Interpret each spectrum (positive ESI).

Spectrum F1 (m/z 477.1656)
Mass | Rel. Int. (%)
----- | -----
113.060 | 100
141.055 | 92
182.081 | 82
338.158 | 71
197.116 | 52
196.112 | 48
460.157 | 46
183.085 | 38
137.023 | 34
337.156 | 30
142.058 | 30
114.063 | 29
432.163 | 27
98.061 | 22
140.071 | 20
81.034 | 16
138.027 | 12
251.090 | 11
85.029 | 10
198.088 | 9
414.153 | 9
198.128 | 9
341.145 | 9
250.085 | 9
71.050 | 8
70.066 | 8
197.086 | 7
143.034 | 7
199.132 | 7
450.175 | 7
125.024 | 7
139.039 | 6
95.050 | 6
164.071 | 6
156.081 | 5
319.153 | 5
Fragments with one fitting formula: 156.081 C11H10N+, 143.034 C6H7O4+, 141.055 C7H9O3+, 140.071 C7H10NO2+, 139.039 C7H7O3+, 125.024 C6H5O3+, 113.060 C6H9O2+, 98.061 C5H8NO+, 95.050 C6H7O+, 85.029 C4H5O2+, 81.034 C5H5O+. Eluted at 13.0 min.

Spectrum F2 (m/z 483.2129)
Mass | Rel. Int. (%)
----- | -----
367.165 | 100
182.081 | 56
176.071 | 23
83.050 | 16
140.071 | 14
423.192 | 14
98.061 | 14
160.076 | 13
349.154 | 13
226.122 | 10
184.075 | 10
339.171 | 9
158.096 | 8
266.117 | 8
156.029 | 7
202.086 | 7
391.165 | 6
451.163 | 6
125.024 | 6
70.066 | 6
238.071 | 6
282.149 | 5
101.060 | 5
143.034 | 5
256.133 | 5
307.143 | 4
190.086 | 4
Losses from the precursor: C2H4O2 to 423.192. Fragments with one fitting formula: 158.096 C11H12N+, 143.034 C6H7O4+, 140.071 C7H10NO2+, 125.024 C6H5O3+, 101.060 C5H9O2+, 98.061 C5H8NO+, 83.050 C5H7O+. Eluted at 13.1 min.

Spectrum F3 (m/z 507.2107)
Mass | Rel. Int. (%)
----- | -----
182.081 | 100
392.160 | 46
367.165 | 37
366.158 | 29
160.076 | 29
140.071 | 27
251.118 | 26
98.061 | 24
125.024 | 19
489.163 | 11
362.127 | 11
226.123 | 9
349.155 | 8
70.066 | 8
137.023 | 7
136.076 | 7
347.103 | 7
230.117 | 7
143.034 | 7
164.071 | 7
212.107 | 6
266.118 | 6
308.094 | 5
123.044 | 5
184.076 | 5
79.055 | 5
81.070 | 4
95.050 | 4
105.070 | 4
Fragments with one fitting formula: 160.076 C10H10NO+, 143.034 C6H7O4+, 140.071 C7H10NO2+, 137.023 C7H5O3+, 136.076 C8H10NO+, 125.024 C6H5O3+, 98.061 C5H8NO+. Eluted at 13.1 min.

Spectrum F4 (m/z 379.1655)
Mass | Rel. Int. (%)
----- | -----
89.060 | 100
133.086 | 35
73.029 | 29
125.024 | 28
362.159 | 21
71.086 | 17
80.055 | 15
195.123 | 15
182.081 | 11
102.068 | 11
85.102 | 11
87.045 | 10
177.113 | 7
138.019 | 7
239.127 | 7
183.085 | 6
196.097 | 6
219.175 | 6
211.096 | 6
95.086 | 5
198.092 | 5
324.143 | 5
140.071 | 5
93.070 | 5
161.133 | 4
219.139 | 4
Fragments with one fitting formula: 133.086 C6H13O3+, 125.024 C6H5O3+, 95.086 C7H11+, 89.060 C4H9O2+, 87.045 C4H7O2+, 85.102 C6H13+. Often a marker: 133.086 (polyethylene glycol unit), 89.060 (polyethylene glycol unit); isomers are possible. Eluted at 13.1 min.

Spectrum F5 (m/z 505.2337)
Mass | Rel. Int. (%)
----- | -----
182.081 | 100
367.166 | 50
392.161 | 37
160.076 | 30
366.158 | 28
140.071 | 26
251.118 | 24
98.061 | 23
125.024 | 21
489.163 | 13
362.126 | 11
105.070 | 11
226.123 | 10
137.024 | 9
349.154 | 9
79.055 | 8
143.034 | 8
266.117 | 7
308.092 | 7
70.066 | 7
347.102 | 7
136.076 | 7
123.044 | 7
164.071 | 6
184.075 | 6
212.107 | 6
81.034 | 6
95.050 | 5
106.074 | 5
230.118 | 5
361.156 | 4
Fragments with one fitting formula: 143.034 C6H7O4+, 140.071 C7H10NO2+, 136.076 C8H10NO+, 125.024 C6H5O3+, 123.044 C7H7O2+, 105.070 C8H9+, 98.061 C5H8NO+, 95.050 C6H7O+, 81.034 C5H5O+. Eluted at 13.2 min.

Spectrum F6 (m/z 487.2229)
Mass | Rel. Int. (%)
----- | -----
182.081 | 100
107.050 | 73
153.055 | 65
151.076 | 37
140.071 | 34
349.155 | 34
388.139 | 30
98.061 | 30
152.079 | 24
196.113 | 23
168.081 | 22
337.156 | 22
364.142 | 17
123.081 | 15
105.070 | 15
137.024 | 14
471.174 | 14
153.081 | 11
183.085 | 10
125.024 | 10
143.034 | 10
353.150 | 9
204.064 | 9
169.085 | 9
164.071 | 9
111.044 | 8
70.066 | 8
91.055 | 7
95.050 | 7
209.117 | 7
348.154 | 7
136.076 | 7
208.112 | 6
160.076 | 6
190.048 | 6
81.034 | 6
Candidate ion formulas, none certain: C29H31N2O5+ 0.67. If right, neutral C29H30N2O5, [M+H]+. If C29H31N2O5+: peaks explained: 353.150 C20H21N2O4+, 349.155 C21H21N2O3+, 337.156 C20H21N2O3+, 209.117 C12H17O3+, 208.112 C15H14N+, 196.113 C14H14N+, 182.081 C9H12NO3+, 168.081 C12H10N+, 164.071 C9H10NO2+, 160.076 C10H10NO+, 153.055 C8H9O3+, 151.076 C9H11O2+, 143.034 C6H7O4+, 140.071 C7H10NO2+, 137.024 C7H5O3+, 136.076 C8H10NO+, 125.024 C6H5O3+, 123.081 C8H11O+, 111.044 C6H7O2+, 107.050 C7H7O+, 105.070 C8H9+, 98.061 C5H8NO+, 95.050 C6H7O+, 91.055 C7H7+, 81.034 C5H5O+, 70.066 C4H8N+. Eluted at 13.2 min.

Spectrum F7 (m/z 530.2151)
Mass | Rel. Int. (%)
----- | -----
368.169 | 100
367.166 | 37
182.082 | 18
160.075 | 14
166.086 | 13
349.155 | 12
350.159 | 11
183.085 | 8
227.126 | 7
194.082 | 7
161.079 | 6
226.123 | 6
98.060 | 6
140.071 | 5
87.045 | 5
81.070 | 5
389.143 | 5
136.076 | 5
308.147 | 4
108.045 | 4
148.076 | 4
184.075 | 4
Fragments with one fitting formula: 140.071 C7H10NO2+, 98.060 C5H8NO+. Eluted at 13.2 min.

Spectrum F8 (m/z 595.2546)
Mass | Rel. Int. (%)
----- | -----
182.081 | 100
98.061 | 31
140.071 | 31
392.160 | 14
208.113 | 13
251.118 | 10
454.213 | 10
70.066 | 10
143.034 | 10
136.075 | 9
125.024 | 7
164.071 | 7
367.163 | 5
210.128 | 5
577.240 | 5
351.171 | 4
Fragments with one fitting formula: 143.034 C6H7O4+, 140.071 C7H10NO2+, 98.061 C5H8NO+. Eluted at 13.2 min.

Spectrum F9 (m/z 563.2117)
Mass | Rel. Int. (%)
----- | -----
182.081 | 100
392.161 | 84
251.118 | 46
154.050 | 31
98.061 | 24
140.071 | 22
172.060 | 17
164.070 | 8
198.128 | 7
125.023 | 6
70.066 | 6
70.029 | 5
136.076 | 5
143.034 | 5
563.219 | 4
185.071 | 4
Fragments with one fitting formula: 154.050 C7H8NO3+, 140.071 C7H10NO2+, 136.076 C8H10NO+, 125.023 C6H5O3+, 98.061 C5H8NO+. Eluted at 13.2 min.

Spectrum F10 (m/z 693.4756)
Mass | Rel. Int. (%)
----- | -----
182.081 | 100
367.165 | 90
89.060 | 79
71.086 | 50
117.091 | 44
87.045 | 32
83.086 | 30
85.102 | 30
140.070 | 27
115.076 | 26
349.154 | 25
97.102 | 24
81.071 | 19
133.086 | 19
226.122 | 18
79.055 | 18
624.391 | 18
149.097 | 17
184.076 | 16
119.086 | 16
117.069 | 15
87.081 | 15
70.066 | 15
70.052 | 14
Fragments with one fitting formula: 140.070 C7H10NO2+, 133.086 C6H13O3+, 119.086 C9H11+, 117.091 C6H13O2+, 115.076 C6H11O2+, 97.102 C7H13+, 87.081 C5H11O+, 85.102 C6H13+, 83.086 C6H11+, 81.071 C6H9+, 79.055 C6H7+, 70.066 C4H8N+. Often a marker: 133.086 (polyethylene glycol unit), 70.066 (proline immonium); isomers are possible. Eluted at 13.2 min.

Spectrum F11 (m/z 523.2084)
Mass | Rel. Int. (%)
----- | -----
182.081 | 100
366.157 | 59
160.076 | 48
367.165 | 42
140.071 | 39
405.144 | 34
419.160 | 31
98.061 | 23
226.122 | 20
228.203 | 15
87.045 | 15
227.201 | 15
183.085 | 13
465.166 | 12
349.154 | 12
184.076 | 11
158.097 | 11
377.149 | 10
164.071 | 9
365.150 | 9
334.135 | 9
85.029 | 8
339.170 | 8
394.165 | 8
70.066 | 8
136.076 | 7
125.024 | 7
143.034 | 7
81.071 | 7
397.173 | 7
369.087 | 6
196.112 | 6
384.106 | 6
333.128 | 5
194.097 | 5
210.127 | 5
Fragments with one fitting formula: 158.097 C11H12N+, 140.071 C7H10NO2+, 136.076 C8H10NO+, 125.024 C6H5O3+, 98.061 C5H8NO+, 81.071 C6H9+. Eluted at 13.3 min.

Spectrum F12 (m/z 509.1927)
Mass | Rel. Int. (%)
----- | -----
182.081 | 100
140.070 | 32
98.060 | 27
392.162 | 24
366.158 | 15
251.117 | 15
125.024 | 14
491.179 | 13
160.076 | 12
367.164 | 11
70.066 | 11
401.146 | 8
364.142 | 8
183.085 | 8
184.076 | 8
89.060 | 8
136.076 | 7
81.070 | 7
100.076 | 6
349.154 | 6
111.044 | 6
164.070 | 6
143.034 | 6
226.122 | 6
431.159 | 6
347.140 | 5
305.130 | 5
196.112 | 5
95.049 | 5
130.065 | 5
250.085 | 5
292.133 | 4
Fragments with one fitting formula: 160.076 C10H10NO+, 140.070 C7H10NO2+, 136.076 C8H10NO+, 125.024 C6H5O3+, 111.044 C6H7O2+, 100.076 C5H10NO+, 98.060 C5H8NO+, 89.060 C4H9O2+, 81.070 C6H9+. Eluted at 13.3 min.

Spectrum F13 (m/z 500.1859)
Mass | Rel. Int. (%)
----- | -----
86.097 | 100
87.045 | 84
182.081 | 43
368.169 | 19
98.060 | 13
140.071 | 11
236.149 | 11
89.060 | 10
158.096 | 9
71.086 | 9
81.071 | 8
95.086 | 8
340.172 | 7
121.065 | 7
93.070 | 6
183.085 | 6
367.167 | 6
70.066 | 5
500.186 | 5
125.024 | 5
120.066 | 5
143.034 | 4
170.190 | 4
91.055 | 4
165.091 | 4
Fragments with one fitting formula: 140.071 C7H10NO2+, 121.065 C8H9O+, 98.060 C5H8NO+, 95.086 C7H11+, 93.070 C7H9+, 89.060 C4H9O2+, 87.045 C4H7O2+, 86.097 C5H12N+, 81.071 C6H9+, 70.066 C4H8N+. Often a marker: 86.097 (leucine or isoleucine immonium); isomers are possible. Eluted at 13.3 min.

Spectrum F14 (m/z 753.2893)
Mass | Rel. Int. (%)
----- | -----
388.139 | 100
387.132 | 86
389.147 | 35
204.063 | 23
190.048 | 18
Candidate ion formulas, none certain: C42H42N4NaO8+ 0.08. Eluted at 13.3 min.

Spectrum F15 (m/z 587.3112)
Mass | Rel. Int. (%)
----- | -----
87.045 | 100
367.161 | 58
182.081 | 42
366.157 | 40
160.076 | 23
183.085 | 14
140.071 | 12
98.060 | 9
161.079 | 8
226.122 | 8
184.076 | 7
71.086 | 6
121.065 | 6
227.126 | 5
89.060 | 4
Fragments with one fitting formula: 160.076 C10H10NO+, 140.071 C7H10NO2+, 121.065 C8H9O+, 98.060 C5H8NO+, 87.045 C4H7O2+. Eluted at 13.3 min.

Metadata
Study organism: Streptomyces
Mass spectrometer: Q Exactive
Sample metadata: genotype: wild type; extract: methanol
Dataset: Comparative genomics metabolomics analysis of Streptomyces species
